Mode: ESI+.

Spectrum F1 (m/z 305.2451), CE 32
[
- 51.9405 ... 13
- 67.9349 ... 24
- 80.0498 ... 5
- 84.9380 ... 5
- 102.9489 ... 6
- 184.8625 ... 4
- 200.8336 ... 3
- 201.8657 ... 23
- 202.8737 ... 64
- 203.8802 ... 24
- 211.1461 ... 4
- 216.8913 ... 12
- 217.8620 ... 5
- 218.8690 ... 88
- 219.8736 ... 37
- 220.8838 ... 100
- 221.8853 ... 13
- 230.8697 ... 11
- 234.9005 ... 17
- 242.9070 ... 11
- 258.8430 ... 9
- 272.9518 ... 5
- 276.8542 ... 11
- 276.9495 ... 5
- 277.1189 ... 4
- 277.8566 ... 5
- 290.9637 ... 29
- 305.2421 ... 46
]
Composition C18H34NaO2+; not identified further. This ion alone may not settle the call. Much of the strong signal is not assigned to this ion. The spectrum may be mixed. RT 14.5 min.

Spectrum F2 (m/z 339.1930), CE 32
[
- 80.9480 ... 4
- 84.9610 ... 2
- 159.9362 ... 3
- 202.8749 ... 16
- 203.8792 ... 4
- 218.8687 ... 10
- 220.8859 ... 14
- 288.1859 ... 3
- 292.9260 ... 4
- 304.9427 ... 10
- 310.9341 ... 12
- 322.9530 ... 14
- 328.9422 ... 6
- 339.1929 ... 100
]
Composition C20H28NaO3+; not identified further. This ion alone may not settle the call. RT 14.5 min.

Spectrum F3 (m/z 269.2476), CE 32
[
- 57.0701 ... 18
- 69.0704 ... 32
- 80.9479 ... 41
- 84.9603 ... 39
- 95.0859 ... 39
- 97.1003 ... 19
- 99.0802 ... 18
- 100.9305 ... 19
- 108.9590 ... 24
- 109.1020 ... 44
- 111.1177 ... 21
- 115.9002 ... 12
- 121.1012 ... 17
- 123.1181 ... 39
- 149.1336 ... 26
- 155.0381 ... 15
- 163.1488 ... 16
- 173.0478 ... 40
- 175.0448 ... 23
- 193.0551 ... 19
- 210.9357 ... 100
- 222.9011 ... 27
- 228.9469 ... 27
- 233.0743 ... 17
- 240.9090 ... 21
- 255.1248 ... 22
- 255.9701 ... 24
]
Composition C17H33O2+; not identified further. A better scan would help confirm this. The spectrum may be mixed. RT 14.5 min.

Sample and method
Source: Homo sapiens
Mass spectrometer: Thermo Q Exactive HF-X Orbitrap
Sample: material: seminal plasma; birth outcome: Live birth; clinical group: normal semen quality; chromatography: Reversed phase; Acquity UPLC HSS T3 C18 (100 x 2.1mm, 1.8um); seminal quality: NSQ
Dataset: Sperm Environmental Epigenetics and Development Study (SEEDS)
